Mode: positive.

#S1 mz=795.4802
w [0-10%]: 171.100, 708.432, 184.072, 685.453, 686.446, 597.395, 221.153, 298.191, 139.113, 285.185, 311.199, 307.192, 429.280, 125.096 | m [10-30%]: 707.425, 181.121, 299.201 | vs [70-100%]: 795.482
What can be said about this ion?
Fragments with one fitting formula: 125.096 C8H13O+. Eluted at 557 s.

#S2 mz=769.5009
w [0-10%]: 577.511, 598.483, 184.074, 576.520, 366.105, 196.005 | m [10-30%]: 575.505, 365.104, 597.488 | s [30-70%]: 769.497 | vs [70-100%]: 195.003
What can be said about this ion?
C40H75NaO10P+; most likely C40H75O10P as [M+Na]+. No structure assigned. Likely class: Glycerophospholipids. Eluted at 544 s.
Peak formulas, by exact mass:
- 195.003 = C3H9NaO6P+
- 575.505 = C37H67O4+

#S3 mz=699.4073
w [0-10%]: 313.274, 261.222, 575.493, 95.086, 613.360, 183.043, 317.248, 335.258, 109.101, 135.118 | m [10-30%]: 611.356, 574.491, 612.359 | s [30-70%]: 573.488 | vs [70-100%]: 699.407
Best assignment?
Tentative composition C38H60NaO10+. Eluted at 539 s.

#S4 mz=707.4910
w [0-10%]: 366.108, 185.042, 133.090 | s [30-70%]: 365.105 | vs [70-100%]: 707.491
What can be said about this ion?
Tentative composition C35H72NaO12+. Another ion of the same compound would help confirm this. Eluted at 484 s.

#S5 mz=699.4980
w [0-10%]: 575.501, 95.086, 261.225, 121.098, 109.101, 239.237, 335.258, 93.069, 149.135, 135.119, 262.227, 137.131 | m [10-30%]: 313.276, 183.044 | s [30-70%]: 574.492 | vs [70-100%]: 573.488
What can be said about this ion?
Fragments with one fitting formula: 109.101 C8H13+, 95.086 C7H11+. Eluted at 504 s.

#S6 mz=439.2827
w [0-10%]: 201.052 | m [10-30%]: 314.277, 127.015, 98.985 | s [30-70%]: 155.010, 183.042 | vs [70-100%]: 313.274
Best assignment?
[M+H]+ of C21H43O7P; a weak lead is CCCCCCCCCCCCCCCC(=O)OCC(O)COP(=O)(O)OCC or something close to it. Likely class: Glycerophospholipids. Eluted at 469 s.
Peak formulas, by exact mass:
- 98.985 = H4O4P+
- 127.015 = C2H8O4P+
- 155.010 = C3H8O5P+
- 183.042 = C5H12O5P+
- 201.052 = C5H14O6P+
- 313.274 = C19H37O3+
Possible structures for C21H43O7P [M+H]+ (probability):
- CCCCCCCCCCCCCCCC(=O)OCC(O)COP(=O)(O)OCC: 69%
- CCCCCCCCCCCCCCCC(=O)OCC(O)COP(=O)(OC)OC: 7%
- not listed: 24%

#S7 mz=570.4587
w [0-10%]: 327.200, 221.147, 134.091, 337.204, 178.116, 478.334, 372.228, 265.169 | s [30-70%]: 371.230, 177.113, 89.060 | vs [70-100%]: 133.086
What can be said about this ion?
C29H64NO9+; most likely C29H60O9 as [M+NH4]+. No structure assigned. A better scan would help confirm this. Eluted at 487 s.
Peak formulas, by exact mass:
- 89.060 = C4H9O2+
- 133.086 = C6H13O3+
- 177.113 = C8H17O4+
Possible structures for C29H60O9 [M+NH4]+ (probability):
- CCCCCCCCCCCC(C)OCCOCCOCCOCCOCCOCCOCCOCCO: 19%
- CCCCCCCCCCCCCOCCOCCOCCOCCOCCOCCOCCOCCO: 5%
- not listed: 76%

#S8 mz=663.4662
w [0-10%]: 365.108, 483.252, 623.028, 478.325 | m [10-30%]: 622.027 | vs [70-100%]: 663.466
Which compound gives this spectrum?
Tentative composition C33H68NaO11+. Another ion of the same compound would help confirm this. Eluted at 485 s.

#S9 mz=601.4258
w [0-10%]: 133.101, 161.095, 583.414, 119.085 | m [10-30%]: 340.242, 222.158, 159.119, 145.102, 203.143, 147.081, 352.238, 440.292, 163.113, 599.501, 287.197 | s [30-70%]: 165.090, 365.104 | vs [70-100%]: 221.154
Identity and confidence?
The ion is C40H57O4+. Likely class: Prenol lipids. A better scan would help confirm this. Eluted at 547 s.
Peak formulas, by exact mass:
- 119.085 = C9H11+
- 133.101 = C10H13+
- 145.102 = C11H13+
- 147.081 = C10H11O+
- 165.090 = C10H13O2+
- 203.143 = C14H19O+
- 221.154 = C14H21O2+
- 352.238 = C24H32O2+•
- 440.292 = C28H40O4+•
- 583.414 = C40H55O3+

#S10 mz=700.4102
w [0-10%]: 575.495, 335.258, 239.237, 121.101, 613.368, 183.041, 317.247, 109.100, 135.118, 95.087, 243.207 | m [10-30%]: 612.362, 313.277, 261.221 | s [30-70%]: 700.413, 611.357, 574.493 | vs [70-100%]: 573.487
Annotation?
Tentative composition C38H60NaO10+. What was isolated is the M+1 isotope of that ion. Eluted at 539 s.

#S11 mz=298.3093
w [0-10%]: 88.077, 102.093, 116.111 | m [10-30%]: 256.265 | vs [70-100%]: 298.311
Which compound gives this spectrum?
The ion is C19H40NO+. A better scan would help confirm this. Eluted at 556 s.

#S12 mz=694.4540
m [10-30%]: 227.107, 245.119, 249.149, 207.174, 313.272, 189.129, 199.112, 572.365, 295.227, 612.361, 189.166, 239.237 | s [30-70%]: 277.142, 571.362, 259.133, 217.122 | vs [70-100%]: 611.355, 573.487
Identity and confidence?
Tentative composition C38H64NO10+. Another ion of the same compound would help confirm this. Eluted at 539 s.

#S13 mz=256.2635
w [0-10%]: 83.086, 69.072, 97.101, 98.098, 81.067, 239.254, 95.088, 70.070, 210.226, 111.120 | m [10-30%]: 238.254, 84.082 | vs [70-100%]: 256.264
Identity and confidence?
The ion is C16H34NO+. A better scan would help confirm this. Eluted at 555 s.

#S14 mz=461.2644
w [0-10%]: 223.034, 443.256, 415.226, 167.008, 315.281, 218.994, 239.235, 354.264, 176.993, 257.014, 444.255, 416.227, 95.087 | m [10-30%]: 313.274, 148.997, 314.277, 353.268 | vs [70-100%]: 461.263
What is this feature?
[M+Na]+ of C21H43O7P; a weak lead is CCCCCCCCCCCCCCCC(=O)OCC(O)COP(=O)(O)OCC or something close to it. Likely class: Glycerophospholipids. Eluted at 469 s.
Peak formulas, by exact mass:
- 148.997 = C2H7NaO4P+
- 167.008 = C2H9NaO5P+
- 176.993 = C3H7NaO5P+
- 223.034 = C5H13NaO6P+
- 313.274 = C19H37O3+
- 353.268 = C21H37O4+
- 461.263 = C21H43NaO7P+ (precursor)
Possible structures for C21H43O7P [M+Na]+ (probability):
- CCCCCCCCCCCCCCCC(=O)OCC(O)COP(=O)(O)OCC: 66%
- not listed: 34%

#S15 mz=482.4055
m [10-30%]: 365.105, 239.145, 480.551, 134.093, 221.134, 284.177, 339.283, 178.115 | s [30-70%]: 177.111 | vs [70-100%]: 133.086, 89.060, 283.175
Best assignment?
C25H56NO7+; most likely C25H52O7 as [M+NH4]+. No structure assigned. A better scan would help confirm this. Eluted at 489 s.
Peak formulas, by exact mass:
- 283.175 = C12H27O7+
Possible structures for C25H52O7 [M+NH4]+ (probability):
- CCCCCCCCCCCCCOCCOCCOCCOCCOCCOCCO: 19%
- CCCCCCCCCCCC(C)OCCOCCOCCOCCOCCOCCO (in silico): 6%
- not listed: 75%

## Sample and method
Source given for the study: food metagenome
MS platform: maXis
Material: Mango_raw
Study: Qemistree Food data set with inputs
Repository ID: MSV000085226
